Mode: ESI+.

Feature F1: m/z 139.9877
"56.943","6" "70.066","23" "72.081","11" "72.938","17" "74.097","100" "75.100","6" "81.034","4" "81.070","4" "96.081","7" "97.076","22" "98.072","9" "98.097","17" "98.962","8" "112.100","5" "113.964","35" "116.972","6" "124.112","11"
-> Formula: undetermined. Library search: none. It comes off at 3.1 min.

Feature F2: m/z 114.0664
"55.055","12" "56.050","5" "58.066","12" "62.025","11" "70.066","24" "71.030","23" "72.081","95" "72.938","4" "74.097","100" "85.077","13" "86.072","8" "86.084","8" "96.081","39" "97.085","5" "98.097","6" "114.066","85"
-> Tentative composition C4H8N3O+. This spectrum alone may not be enough to confirm it. Much of the strong signal is not assigned to this ion. It comes off at 3.8 min.

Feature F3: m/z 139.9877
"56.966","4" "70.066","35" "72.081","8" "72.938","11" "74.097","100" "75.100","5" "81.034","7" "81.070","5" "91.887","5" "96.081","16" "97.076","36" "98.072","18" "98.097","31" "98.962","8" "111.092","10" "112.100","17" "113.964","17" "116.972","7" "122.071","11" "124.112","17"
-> Formula: undetermined. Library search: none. It comes off at 4.2 min.

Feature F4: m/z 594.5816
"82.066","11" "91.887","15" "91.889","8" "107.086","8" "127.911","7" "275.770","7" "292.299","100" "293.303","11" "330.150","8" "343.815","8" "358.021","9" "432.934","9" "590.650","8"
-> Likely the lipid Cer 38:1;O2 (C38H75NO3, [M+H]+). Estimated probability 0.71. It comes off at 7.7 min.
Assigned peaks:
  m/z 292.299 C20H38N+
  m/z 107.086 C8H11+
  m/z 82.066 C5H8N+

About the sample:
Acquired on: Q Exactive
Study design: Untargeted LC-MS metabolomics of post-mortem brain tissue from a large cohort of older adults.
Run type: blank
Dataset: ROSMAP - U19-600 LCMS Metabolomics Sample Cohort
